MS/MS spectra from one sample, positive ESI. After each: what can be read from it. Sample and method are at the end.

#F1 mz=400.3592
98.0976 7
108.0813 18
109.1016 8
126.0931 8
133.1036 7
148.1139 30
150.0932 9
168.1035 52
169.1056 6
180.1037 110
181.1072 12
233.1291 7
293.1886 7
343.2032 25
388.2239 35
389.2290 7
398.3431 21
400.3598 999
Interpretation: Small ions: 150.0932 C9H12NO+, 148.1139 C10H14N+, 126.0931 C7H12NO+, 109.1016 C8H13+, 108.0813 C7H10N+, 98.0976 C6H12N+. Observed at 4.8 min.

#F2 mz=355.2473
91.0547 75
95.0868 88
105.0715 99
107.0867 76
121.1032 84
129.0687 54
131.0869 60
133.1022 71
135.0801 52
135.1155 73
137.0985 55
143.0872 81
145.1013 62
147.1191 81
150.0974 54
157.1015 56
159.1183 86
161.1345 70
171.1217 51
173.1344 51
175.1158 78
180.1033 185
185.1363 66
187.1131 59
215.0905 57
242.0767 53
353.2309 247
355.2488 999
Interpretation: Likely formula C18H36O5 ([M+Na]+, ion C18H36NaO5+). This ion alone may not settle the call. (p = 0.87). Observed at 4.9 min.
Peaks: 91.0547 = C7H7+; 95.0868 = C7H11+; 105.0715 = C8H9+; 107.0867 = C8H11+; 121.1032 = C9H13+; 131.0869 = C10H11+; 133.1022 = C10H13+; 135.0801 = C7H12NaO+; 143.0872 = C11H11+; 145.1013 = C11H13+; 147.1191 = C11H15+; 157.1015 = C12H13+; 159.1183 = C12H15+; 161.1345 = C12H17+; 173.1344 = C13H17+; 215.0905 = C8H16NaO5+; 355.2488 = precursor

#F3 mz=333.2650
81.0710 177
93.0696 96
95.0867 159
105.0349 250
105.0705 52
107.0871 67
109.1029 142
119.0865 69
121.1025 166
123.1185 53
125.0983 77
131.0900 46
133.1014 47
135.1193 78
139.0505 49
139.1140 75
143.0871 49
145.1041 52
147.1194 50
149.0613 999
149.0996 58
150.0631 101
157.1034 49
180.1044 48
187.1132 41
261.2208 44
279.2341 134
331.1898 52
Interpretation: Likely formula C18H36O5 ([M+H]+, ion C18H37O5+). Observed at 4.9 min.

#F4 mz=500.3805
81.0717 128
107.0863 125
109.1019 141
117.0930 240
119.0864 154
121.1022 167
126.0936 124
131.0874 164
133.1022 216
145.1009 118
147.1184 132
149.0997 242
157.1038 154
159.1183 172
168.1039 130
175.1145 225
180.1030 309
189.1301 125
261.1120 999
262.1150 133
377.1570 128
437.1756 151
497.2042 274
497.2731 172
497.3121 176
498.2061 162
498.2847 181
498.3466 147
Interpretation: Small ions: 159.1183 C12H15+, 147.1184 C11H15+, 133.1022 C10H13+, 131.0874 C10H11+, 121.1022 C9H13+, 119.0864 C9H11+, 117.0930 C6H13O2+, 109.1019 C8H13+, 107.0863 C8H11+, 81.0717 C6H9+. Observed at 4.9 min.

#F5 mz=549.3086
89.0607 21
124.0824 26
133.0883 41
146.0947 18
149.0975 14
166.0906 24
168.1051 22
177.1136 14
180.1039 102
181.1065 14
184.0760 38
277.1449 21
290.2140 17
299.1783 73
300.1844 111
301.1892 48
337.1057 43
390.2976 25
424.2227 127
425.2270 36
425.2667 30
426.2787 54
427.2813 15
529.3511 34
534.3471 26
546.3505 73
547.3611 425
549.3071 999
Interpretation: Best ion formula, uncertain: C29H42N4NaO5+. This ion alone may not settle the call. (p = 0.71). Observed at 4.9 min.
Peaks: 180.1039 = C10H14NO2+; 290.2140 = C18H28NO2+; 300.1844 = C15H26NO5+; 424.2227 = C22H31N3NaO4+; 425.2667 = C25H38NaO4+; 549.3071 = precursor

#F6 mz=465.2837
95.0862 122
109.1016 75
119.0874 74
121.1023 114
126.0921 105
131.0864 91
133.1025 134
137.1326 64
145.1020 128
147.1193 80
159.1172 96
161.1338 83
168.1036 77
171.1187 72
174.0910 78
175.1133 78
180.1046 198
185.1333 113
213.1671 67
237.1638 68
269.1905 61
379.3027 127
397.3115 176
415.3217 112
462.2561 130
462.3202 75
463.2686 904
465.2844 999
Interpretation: Small ions: 171.1187 C13H15+, 161.1338 C12H17+, 145.1020 C11H13+, 133.1025 C10H13+, 131.0864 C10H11+, 121.1023 C9H13+, 119.0874 C9H11+, 109.1016 C8H13+, 95.0862 C7H11+. Observed at 5.0 min.

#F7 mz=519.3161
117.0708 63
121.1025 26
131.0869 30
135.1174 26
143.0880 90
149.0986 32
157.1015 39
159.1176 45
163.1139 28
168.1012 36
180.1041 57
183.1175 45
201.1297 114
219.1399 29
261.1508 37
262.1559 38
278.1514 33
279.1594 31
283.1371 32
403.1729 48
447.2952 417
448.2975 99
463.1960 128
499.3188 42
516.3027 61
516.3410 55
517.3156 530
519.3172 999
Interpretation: Small ions: 163.1139 C11H15O+, 159.1176 C12H15+, 131.0869 C10H11+, 117.0708 C9H9+. Observed at 5.0 min.

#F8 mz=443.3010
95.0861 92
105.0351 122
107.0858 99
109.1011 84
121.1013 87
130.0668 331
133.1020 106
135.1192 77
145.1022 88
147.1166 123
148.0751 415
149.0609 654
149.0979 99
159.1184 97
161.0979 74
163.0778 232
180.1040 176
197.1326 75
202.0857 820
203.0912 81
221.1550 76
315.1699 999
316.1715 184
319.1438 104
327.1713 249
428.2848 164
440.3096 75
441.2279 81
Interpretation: Small ions: 159.1184 C12H15+, 149.0979 C10H13O+, 145.1022 C11H13+, 135.1192 C10H15+, 133.1020 C10H13+, 130.0668 C9H8N+, 95.0861 C7H11+. Possible markers: 130.0668 (indole methylene). Observed at 5.1 min.

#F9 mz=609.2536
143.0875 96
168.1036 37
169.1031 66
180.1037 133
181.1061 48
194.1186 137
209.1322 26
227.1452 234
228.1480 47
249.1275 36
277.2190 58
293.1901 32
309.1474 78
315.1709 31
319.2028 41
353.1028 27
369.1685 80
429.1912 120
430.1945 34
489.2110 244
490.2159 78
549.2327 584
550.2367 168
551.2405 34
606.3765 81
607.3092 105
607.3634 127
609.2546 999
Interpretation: Likely formula C28H42O13 ([M+Na]+, ion C28H42NaO13+). A better scan would help confirm this. (p = 0.90). Observed at 5.2 min.
Peaks: 143.0875 = C11H11+; 169.1031 = C13H13+; 227.1452 = C16H19O+; 249.1275 = C16H18NaO+; 277.2190 = C18H29O2+; 309.1474 = C18H22NaO3+; 369.1685 = C20H26NaO5+; 429.1912 = C22H30NaO7+; 489.2110 = C24H34NaO9+; 549.2327 = C26H38NaO11+ (loss of C2H4O2); 609.2546 = precursor

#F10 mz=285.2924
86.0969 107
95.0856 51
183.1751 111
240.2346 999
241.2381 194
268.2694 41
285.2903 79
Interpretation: Likely N-[3-(Dimethylamino)propyl]dodecanamide, CCCCCCCCCCCC(=O)NCCCN(C)C or a close isomer (C17H36N2O, [M+H]+). Likely class: Fatty Acyls. (p = 0.86). Observed at 5.3 min.
Peaks: 86.0969 = C5H12N+; 95.0856 = C7H11+; 183.1751 = C12H23O+; 240.2346 = C15H30NO+ (loss of C2H7N); 285.2903 = precursor
Chance of each structure for C17H36N2O [M+H]+: N-[3-(Dimethylamino)propyl]dodecanamide, CCCCCCCCCCCC(=O)NCCCN(C)C, p=0.86; none of these, p=0.14

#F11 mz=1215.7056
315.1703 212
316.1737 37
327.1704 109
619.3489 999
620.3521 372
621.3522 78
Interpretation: Best ion formula, uncertain: C66H96N8NaO12+. Much of the strong signal is not assigned to this ion. Observed at 5.4 min.

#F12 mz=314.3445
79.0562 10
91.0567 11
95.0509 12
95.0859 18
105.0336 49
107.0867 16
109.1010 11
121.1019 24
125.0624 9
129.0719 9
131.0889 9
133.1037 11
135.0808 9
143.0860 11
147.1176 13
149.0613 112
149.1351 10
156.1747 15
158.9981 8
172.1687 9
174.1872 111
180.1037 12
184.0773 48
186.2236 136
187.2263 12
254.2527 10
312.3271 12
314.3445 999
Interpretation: [M]+ of C20H44NO; a weak lead is decyl-(8-hydroxyoctyl)-dimethylazanium, CCCCCCCCCC[N+](C)(C)CCCCCCCCO or something close to it. (p = 0.57). Observed at 5.5 min.
Peaks: 95.0859 = C7H11+; 109.1010 = C8H13+; 156.1747 = C10H22N+; 174.1872 = C10H24NO+; 186.2236 = C12H28N+; 314.3445 = precursor
Chance of each structure for C20H44NO [M]+: decyl-(8-hydroxyoctyl)-dimethylazanium, CCCCCCCCCC[N+](C)(C)CCCCCCCCO, p=0.57; none of these, p=0.43

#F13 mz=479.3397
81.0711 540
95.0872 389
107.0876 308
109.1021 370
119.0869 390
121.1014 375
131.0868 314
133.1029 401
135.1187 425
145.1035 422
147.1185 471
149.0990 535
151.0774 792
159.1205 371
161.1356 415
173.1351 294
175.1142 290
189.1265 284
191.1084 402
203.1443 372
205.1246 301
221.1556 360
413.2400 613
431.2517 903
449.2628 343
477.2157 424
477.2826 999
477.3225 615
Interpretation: Best ion formula, uncertain: C28H47O6+. (p = 0.53). Observed at 5.5 min.
Peaks: 81.0711 = C6H9+; 95.0872 = C7H11+; 107.0876 = C8H11+; 109.1021 = C8H13+; 119.0869 = C9H11+; 121.1014 = C9H13+; 131.0868 = C10H11+; 133.1029 = C10H13+; 135.1187 = C10H15+; 145.1035 = C11H13+; 147.1185 = C11H15+; 151.0774 = C9H11O2+; 173.1351 = C13H17+; 175.1142 = C12H15O+; 191.1084 = C12H15O2+; 203.1443 = C14H19O+; 205.1246 = C13H17O2+; 221.1556 = C14H21O2+

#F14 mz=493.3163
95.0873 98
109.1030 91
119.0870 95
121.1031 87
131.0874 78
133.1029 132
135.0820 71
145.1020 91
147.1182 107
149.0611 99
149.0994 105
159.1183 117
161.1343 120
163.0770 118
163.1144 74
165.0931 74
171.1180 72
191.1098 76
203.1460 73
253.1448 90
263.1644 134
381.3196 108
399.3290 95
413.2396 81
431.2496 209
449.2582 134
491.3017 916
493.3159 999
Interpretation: Small ions: 171.1180 C13H15+, 161.1343 C12H17+, 159.1183 C12H15+, 147.1182 C11H15+, 145.1020 C11H13+, 133.1029 C10H13+, 131.0874 C10H11+, 121.1031 C9H13+, 119.0870 C9H11+, 109.1030 C8H13+, 95.0873 C7H11+. Formula candidates: C28H45O7+ (92% of fragment height). Observed at 5.5 min.

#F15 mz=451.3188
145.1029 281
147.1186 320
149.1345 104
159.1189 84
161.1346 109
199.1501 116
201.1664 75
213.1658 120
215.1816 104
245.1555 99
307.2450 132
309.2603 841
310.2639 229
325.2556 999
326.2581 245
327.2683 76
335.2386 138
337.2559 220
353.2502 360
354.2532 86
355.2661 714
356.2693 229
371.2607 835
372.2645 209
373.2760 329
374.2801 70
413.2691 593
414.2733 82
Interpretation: Small ions: 161.1346 C12H17+, 159.1189 C12H15+, 149.1345 C11H17+, 147.1186 C11H15+, 145.1029 C11H13+. Formula candidates: C25H43N2O5+ (93% of fragment height). Observed at 5.7 min.

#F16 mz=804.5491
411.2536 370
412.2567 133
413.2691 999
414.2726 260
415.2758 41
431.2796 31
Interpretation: Best ion formula, uncertain: C48H76NaO8+. The selected precursor is its M+1 isotope peak. (p = 0.57). Observed at 5.7 min.

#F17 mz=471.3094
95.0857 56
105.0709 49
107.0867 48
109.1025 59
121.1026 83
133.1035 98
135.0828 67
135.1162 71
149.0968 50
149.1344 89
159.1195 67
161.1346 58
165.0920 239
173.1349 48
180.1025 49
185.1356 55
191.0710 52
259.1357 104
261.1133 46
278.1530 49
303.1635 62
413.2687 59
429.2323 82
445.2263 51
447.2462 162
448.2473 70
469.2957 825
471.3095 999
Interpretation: Small ions: 173.1349 C13H17+, 161.1346 C12H17+, 149.1344 C11H17+, 121.1026 C9H13+, 109.1025 C8H13+, 107.0867 C8H11+, 105.0709 C8H9+. Observed at 5.8 min.

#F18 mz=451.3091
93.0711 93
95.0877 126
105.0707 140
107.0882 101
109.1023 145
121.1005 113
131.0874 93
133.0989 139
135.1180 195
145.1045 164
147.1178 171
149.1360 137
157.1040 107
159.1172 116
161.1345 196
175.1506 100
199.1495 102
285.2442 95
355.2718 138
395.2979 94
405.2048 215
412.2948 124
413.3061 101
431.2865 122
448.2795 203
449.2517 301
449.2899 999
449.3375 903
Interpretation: Small ions: 161.1345 C12H17+, 147.1178 C11H15+, 135.1180 C10H15+, 131.0874 C10H11+, 109.1023 C8H13+, 105.0707 C8H9+, 93.0711 C7H9+. Observed at 5.8 min.

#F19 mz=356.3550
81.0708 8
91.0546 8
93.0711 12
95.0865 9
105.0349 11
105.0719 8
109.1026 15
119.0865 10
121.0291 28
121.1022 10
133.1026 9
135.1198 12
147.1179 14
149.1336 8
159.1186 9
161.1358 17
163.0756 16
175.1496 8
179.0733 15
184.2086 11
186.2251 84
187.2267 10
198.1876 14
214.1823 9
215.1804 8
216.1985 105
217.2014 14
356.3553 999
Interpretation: Best ion formula, uncertain: C22H46NO2+. Observed at 5.8 min.

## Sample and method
Organism or sample type: Homo sapiens
MS platform: impact
Material: Stool
Method: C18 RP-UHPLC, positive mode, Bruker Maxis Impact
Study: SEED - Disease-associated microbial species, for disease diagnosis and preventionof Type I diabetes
